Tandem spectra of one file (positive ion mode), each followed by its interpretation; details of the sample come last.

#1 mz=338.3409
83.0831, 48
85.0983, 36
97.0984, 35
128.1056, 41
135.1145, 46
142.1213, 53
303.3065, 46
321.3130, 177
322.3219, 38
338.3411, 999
C22H44NO+; most likely C22H43NO as [M+H]+. No structure assigned. Observed at 706 s.

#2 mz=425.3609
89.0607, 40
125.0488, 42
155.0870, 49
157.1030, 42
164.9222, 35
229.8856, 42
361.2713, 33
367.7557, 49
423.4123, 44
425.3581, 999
Best ion formula, uncertain: C24H50NaO4+. Another ion of the same compound would help confirm this. Observed at 707 s.

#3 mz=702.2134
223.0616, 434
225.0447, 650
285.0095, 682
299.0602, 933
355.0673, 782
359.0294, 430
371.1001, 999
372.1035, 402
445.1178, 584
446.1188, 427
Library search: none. No formula scored well. Observed at 709 s.

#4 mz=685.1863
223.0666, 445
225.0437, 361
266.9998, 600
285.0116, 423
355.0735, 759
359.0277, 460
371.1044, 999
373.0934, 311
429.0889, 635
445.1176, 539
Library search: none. Formula candidates: C32H33N2O15+, score 0.37. Observed at 709 s.

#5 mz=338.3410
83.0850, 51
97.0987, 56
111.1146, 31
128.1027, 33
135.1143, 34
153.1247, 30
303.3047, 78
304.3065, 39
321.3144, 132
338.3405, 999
Probably FA 22:1 amide, C22H43NO, as [M+H]+. Observed at 709 s.

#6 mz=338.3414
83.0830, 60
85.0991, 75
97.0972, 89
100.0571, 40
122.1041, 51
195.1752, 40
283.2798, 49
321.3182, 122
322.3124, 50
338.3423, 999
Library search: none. No formula scored well. Observed at 711 s.

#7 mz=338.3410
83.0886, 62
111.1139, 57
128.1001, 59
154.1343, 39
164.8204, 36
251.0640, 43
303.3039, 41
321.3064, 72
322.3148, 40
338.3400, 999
Best ion formula, uncertain: C22H44NO+. Observed at 712 s.

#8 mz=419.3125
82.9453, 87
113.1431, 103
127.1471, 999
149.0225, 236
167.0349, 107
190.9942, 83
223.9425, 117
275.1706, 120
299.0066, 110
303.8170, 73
[M+H]+ of C26H42O4; a weak lead is Diisononyl phthalate, CC(C)CCCCCCOC(=O)c1ccccc1C(=O)OCCCCCCC(C)C or something close to it. Class: Benzene and substituted derivatives. A better scan would help confirm this. Observed at 712 s.
Annotated peaks: 149.0225 C8H5O3+; 127.1471 C9H19+
Structure candidates for C26H42O4 [M+H]+, most likely first: Diisononyl phthalate, CC(C)CCCCCCOC(=O)c1ccccc1C(=O)OCCCCCCC(C)C (0.35); Bis(3,5,5-trimethylhexyl) phthalate, CC(CCOC(=O)c1ccccc1C(=O)OCCC(C)CC(C)(C)C)CC(C)(C)C (0.05); Di(2,6-dimethyl-4-heptyl) phthalate, CC(C)CC(CC(C)C)OC(=O)c1ccccc1C(=O)OC(CC(C)C)CC(C)C (0.03); bis(4,6-dimethylheptyl) benzene-1,2-dicarboxylate, CC(C)CC(C)CCCOC(=O)c1ccccc1C(=O)OCCCC(C)CC(C)C (0.03); other (0.54)

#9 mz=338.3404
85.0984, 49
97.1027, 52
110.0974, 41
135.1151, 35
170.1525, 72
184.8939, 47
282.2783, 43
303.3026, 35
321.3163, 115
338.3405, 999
Ion formula C22H44NO+; adduct and structure open. Observed at 712 s.

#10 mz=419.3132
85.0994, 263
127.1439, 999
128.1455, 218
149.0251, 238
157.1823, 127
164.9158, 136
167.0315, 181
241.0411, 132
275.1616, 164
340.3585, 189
Ion formula C26H43O4+; adduct and structure open. A better scan would help confirm this. Much of the strong signal is not assigned to this ion. Observed at 713 s.

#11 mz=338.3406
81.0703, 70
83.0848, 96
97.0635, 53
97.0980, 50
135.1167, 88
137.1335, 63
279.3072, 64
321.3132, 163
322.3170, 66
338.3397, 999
A weak lead: FA 22:1 amide, C22H43NO, [M+H]+. Observed at 713 s.

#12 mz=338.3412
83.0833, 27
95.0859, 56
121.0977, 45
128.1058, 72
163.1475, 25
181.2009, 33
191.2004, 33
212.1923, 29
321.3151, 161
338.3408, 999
Best ion formula, uncertain: C22H44NO+. Observed at 714 s.

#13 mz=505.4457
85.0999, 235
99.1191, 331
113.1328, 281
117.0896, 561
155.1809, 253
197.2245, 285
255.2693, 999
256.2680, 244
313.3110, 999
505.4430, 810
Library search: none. No formula scored well. Fragments with one fitting formula: 85.0999 C6H13+. Observed at 714 s.

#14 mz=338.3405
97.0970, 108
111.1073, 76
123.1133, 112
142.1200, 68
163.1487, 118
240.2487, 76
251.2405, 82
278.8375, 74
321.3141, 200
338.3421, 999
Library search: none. No formula scored well. Observed at 716 s.

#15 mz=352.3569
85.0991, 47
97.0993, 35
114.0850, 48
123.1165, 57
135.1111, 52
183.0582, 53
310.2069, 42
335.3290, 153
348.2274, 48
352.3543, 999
Best ion formula, uncertain: C23H46NO+. Observed at 720 s.

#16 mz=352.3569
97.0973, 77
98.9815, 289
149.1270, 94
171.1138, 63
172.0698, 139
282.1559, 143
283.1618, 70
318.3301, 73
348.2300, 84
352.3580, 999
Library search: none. No formula scored well. Fragments with one fitting formula: 149.1270 C6H17N2O2+. Observed at 721 s.

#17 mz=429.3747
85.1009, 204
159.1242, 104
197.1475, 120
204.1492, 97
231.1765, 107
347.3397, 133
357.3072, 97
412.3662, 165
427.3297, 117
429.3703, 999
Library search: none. No formula scored well. Fragments with one fitting formula: 85.1009 C6H13+. Observed at 726 s.

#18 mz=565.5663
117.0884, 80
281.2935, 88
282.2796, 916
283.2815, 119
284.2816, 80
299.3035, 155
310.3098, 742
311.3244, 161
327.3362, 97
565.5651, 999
Best ion formula, uncertain: C36H73N2O2+. Observed at 737 s.

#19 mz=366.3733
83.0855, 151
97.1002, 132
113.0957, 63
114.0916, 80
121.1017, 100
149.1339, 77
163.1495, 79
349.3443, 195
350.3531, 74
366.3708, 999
Best ion formula, uncertain: C24H48NO+. Observed at 740 s.

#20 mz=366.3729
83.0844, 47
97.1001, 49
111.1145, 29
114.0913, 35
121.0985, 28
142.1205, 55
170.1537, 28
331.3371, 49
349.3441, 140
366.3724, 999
Probably FA 24:1 amide, C24H47NO, as [M+H]+. Observed at 740 s.

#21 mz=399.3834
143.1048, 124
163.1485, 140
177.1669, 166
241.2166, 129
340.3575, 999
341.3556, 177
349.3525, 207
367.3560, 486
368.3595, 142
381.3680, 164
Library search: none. No formula scored well. Neutral losses: CH4O to 367.3560. Observed at 741 s.

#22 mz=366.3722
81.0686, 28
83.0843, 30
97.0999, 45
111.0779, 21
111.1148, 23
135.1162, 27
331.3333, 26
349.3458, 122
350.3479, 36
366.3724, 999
Ion formula C24H48NO+; adduct and structure open. Observed at 741 s.

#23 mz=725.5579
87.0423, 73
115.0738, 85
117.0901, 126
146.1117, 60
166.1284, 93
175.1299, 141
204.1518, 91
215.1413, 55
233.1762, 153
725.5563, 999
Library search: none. No formula scored well. Fragments with one fitting formula: 117.0901 C6H13O2+. Observed at 744 s.

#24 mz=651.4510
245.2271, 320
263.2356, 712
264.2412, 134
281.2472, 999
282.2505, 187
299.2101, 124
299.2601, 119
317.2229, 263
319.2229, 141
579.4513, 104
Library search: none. No formula scored well. Observed at 758 s.

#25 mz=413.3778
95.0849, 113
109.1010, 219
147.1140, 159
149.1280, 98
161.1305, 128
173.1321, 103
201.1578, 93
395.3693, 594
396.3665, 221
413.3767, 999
Best ion formula, uncertain: C29H49O+. Observed at 758 s.

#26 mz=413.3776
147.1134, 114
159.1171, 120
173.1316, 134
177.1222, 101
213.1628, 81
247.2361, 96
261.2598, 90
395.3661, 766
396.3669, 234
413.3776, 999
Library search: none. No formula scored well. Neutral losses: H2O to 395.3661. Fragments with one fitting formula: 173.1316 C13H17+. Observed at 760 s.

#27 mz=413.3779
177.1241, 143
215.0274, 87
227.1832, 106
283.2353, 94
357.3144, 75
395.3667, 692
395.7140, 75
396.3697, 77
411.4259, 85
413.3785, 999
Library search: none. No formula scored well. Neutral losses: H2O to 395.3667, C4H8 to 357.3144. Observed at 761 s.

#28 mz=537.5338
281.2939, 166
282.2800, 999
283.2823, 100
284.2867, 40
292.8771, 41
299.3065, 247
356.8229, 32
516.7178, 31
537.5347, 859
Ion formula C34H69N2O2+; adduct and structure open. A better scan would help confirm this. Observed at 784 s.

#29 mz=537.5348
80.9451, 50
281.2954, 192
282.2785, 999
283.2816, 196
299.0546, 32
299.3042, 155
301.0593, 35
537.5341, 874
Ion formula C34H69N2O2+; adduct and structure open. A better scan would help confirm this. Observed at 784 s.

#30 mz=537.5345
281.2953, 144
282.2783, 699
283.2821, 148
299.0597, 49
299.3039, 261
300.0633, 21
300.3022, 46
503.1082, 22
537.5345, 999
C34H69N2O2+; most likely C34H68N2O2 as [M+H]+. No structure assigned. A better scan would help confirm this. Observed at 785 s.
Annotated peaks: 537.5345 precursor; 299.3039 C18H39N2O+; 282.2783 C18H36NO+
Structure candidates for C34H68N2O2 [M+H]+, most likely first: N-[2-(hexadecanoylamino)ethyl]hexadecanamide, CCCCCCCCCCCCCCCC(=O)NCCNC(=O)CCCCCCCCCCCCCCC (0.23); 2-hexyl-N-[2-(2-hexyldecanoylamino)ethyl]decanamide, CCCCCCCCC(CCCCCC)C(=O)NCCNC(=O)C(CCCCCC)CCCCCCCC (0.04); other (0.73)

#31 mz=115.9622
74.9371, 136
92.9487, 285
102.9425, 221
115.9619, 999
Reads as inorganic or metal-containing ion. A better scan would help confirm this. Observed at 789 s.

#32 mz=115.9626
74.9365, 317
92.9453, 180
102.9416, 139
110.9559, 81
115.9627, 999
Reads as inorganic or metal-containing ion. A better scan would help confirm this. Observed at 791 s.

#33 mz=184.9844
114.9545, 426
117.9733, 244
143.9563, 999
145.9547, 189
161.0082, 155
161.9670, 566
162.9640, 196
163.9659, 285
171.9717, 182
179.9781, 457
Reads as inorganic or metal-containing ion. Observed at 791 s.

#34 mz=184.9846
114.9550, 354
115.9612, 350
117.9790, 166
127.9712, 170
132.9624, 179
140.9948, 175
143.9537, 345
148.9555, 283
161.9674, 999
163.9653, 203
Reads as inorganic or metal-containing ion. Observed at 792 s.

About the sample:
Organism listed for the study: Sediment community
Instrument: maXis
Method: maXis
Extract: methanol
Material: sediment extract
Project: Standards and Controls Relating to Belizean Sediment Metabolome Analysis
